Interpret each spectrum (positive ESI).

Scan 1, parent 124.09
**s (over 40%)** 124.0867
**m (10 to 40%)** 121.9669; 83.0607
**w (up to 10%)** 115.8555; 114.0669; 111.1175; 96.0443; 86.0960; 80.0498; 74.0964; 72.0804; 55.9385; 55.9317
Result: Fragments with one fitting formula: 74.0964 C4H12N+. Observed at 2.3 min.

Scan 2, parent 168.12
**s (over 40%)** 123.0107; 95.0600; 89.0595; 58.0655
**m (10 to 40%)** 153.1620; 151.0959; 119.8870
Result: No annotation. Observed at 2.1 min.

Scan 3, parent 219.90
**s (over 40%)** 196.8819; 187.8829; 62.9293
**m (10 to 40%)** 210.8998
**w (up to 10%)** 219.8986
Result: Likely inorganic or metal-containing ion. Observed at 2.2 min.

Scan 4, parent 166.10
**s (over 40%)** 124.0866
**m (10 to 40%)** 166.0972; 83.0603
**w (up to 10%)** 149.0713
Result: No annotation. Observed at 2.3 min.

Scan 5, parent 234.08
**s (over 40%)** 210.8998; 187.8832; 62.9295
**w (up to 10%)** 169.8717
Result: Likely inorganic or metal-containing ion. Observed at 2.2 min.

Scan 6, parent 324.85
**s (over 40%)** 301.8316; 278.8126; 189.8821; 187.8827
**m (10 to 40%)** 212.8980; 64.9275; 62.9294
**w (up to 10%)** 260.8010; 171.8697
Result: Likely inorganic or metal-containing ion. Observed at 2.3 min.

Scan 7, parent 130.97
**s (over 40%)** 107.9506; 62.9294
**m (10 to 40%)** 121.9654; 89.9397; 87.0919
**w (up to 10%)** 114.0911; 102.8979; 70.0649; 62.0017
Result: Likely inorganic or metal-containing ion. Observed at 2.1 min.

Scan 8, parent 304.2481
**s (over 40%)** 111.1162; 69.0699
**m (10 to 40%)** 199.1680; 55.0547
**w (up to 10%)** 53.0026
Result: Fragments with one fitting formula: 69.0699 C5H9+, 55.0547 C4H7+. Observed at 2.2 min.

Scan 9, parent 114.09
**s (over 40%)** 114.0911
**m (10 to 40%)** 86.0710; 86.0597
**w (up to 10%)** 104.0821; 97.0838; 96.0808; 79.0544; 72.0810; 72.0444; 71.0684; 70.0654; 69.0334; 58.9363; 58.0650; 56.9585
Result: Fragments with one fitting formula: 96.0808 C6H10N+, 86.0710 C3H8N3+, 86.0597 C4H8NO+, 72.0810 C4H10N+, 72.0444 C3H6NO+, 70.0654 C4H8N+, 69.0334 C4H5O+, 58.0650 C3H8N+. Often a marker: 70.0654 (proline immonium); isomers are possible. Observed at 1.9 min.

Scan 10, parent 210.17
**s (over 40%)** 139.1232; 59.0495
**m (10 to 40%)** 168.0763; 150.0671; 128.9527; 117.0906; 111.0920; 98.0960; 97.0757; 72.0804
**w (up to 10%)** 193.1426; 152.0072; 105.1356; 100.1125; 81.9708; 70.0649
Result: Fragments with one fitting formula: 139.1232 C8H15N2+, 111.0920 C6H11N2+, 97.0757 C5H9N2+. Observed at 2.3 min.

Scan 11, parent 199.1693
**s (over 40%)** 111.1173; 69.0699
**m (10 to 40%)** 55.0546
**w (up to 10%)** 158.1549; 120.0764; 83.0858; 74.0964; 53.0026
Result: Fragments with one fitting formula: 111.1173 C8H15+, 69.0699 C5H9+, 55.0546 C4H7+. Observed at 1.9 min.

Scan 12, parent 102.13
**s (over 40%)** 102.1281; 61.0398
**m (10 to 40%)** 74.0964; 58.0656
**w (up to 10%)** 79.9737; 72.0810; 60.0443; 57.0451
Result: Fragments with one fitting formula: 58.0656 C3H8N+. Observed at 2.3 min.

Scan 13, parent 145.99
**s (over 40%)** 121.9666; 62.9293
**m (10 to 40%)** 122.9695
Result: Likely inorganic or metal-containing ion. Observed at 2.1 min.

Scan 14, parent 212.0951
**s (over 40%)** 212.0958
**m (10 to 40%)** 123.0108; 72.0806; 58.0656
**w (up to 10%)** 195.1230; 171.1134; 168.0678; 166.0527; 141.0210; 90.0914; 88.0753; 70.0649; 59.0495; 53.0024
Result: Fragments with one fitting formula: 90.0914 C4H12NO+, 88.0753 C4H10NO+, 72.0806 C4H10N+, 70.0649 C4H8N+, 59.0495 C3H7O+, 58.0656 C3H8N+. Observed at 2.1 min.

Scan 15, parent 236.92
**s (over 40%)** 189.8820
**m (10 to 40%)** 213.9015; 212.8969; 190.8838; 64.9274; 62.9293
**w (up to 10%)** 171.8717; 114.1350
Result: Likely inorganic or metal-containing ion. Observed at 2.1 min.

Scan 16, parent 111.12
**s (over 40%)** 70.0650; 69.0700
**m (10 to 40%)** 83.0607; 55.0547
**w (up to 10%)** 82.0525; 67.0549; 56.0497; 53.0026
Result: Unassigned. Observed at 2.3 min.

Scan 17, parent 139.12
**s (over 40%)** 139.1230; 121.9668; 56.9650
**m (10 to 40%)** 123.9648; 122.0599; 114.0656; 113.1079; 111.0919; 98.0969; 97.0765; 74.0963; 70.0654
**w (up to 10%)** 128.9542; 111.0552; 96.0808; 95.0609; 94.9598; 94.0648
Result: Fragments with one fitting formula: 74.0963 C4H12N+. Observed at 2.0 min.

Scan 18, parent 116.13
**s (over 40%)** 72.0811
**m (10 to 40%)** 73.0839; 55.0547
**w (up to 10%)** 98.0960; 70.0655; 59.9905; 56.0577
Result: Fragments with one fitting formula: 72.0811 C4H10N+. Observed at 2.0 min.

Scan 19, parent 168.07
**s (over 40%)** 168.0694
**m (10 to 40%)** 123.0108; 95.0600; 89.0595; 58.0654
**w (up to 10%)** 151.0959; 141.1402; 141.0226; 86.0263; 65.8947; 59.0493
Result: Fragments with one fitting formula: 95.0600 C5H7N2+, 89.0595 C4H9O2+, 59.0493 C3H7O+, 58.0654 C3H8N+. Often a marker: 89.0595 (polyethylene glycol unit); isomers are possible. Observed at 2.0 min.

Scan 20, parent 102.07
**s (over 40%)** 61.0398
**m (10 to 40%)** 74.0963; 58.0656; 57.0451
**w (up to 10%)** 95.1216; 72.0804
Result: Unknown. Observed at 2.2 min.

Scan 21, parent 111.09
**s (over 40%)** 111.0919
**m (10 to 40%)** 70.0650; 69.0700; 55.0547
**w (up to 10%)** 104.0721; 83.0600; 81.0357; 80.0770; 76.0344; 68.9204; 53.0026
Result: Fragments with one fitting formula: 83.0600 C4H7N2+, 70.0650 C4H8N+, 69.0700 C5H9+. Often a marker: 70.0650 (proline immonium); isomers are possible. Observed at 2.3 min.

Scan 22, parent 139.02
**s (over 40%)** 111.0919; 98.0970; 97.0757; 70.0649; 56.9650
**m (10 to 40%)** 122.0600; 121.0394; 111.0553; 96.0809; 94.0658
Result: Likely inorganic or metal-containing ion. This scan alone may not settle the call. Observed at 1.9 min.

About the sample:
Organism or sample type: Homo sapiens
Acquired on: Q Exactive
Study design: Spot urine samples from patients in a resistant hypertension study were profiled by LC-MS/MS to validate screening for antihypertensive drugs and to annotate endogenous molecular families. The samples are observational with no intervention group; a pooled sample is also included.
Clinical group: resistant hypertension patients
Material: urine
Extract: chloroform/methanol/water (1:3:1)
Smoking: NonSmoker
Method: pHILIC, Q Exactive, positive mode MS/MS
Project: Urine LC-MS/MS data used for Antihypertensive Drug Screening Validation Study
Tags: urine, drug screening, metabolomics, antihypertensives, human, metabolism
